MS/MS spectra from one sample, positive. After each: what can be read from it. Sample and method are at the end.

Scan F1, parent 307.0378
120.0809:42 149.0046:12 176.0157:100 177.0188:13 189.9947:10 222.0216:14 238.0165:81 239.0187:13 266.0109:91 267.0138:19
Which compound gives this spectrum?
No annotation. Observed at 4.3 min.

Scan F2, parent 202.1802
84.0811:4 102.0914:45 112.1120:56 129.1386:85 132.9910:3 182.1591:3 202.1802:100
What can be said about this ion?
The ion is C11H24NO2+. Estimated probability 0.97. Observed at 4.3 min.
Structure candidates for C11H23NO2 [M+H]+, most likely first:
  4-Hydroxy-1-(2-hydroxyethyl)-2,2,6,6-tetramethylpiperidine, CC1(C)CC(O)CC(C)(C)N1CCO (0.42)
  something else (0.58)
Peaks:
  202.1802 = C11H24NO2+ (precursor)
  112.1120 = C7H14N+
  102.0914 = C5H12NO+
  84.0811 = C5H10N+

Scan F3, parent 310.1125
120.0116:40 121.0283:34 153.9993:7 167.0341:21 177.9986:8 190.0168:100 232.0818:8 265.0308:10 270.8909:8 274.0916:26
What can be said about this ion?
Losses from the precursor: 2 H2O to 274.0916. Observed at 5.1 min.

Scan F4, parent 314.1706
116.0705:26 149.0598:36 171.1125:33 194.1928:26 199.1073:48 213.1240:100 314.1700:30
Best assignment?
[M+H]+ of C14H23N3O5; a weak lead is Thr-Pro-Pro, CC(O)C(N)C(=O)N1CCCC1C(=O)N1CCCC1C(=O)O or something close to it. Likely class: Polypeptides. Estimated probability 0.54. Observed at 5.8 min.
Structure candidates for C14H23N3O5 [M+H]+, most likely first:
  Thr-Pro-Pro, CC(O)C(N)C(=O)N1CCCC1C(=O)N1CCCC1C(=O)O (0.54)
  Pro-Thr-Pro, CC(O)C(NC(=O)C1CCCN1)C(=O)N1CCCC1C(=O)O (0.04)
  something else (0.42)
Peaks:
  314.1700 = C14H24N3O5+ (precursor)
  213.1240 = C10H17N2O3+
  199.1073 = C9H15N2O3+
  171.1125 = C8H15N2O2+
  149.0598 = C9H9O2+
  116.0705 = C5H10NO2+

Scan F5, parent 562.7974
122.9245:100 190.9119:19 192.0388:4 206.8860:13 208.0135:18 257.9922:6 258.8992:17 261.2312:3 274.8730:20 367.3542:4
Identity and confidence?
Reads as inorganic or metal-containing ion. Estimated probability 0.80. Observed at 4.6 min.

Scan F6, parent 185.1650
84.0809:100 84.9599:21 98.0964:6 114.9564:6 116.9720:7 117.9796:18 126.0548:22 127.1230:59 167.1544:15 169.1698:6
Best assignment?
Tentative composition C10H21N2O+. The call may need more than this one scan. Estimated probability 0.82. Observed at 6.5 min.
Peaks:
  167.1544 = C10H19N2+
  127.1230 = C7H15N2+
  98.0964 = C6H12N+
  84.0809 = C5H10N+

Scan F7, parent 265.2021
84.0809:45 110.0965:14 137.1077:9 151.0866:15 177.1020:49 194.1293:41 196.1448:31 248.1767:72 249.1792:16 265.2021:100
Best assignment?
Tentative composition C14H25N4O+. Estimated probability 0.59. Observed at 6.6 min.
Peaks:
  265.2021 = C14H25N4O+ (precursor)
  248.1767 = C14H22N3O+
  196.1448 = C10H18N3O+
  194.1293 = C10H16N3O+
  177.1020 = C10H13N2O+
  151.0866 = C8H11N2O+
  137.1077 = C8H13N2+
  110.0965 = C7H12N+
  84.0809 = C5H10N+

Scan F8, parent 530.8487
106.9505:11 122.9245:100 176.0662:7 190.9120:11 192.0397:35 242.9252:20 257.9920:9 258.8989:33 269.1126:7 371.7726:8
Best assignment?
Reads as inorganic or metal-containing ion. Estimated probability 0.80. Observed at 4.6 min.

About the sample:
Source: Homo sapiens
Mass spectrometer: Q Exactive
Run details: material: sputum; treatment: tobramycin; aspergillus reads: absent; method: HILIC positive DDA Q Exactive; clinical group: cystic fibrosis; extract: methanol, then water/methanol 4:1
Dataset: HILIC LC-MS/MS of sputum from CF patients treated with tobramycin
Accession: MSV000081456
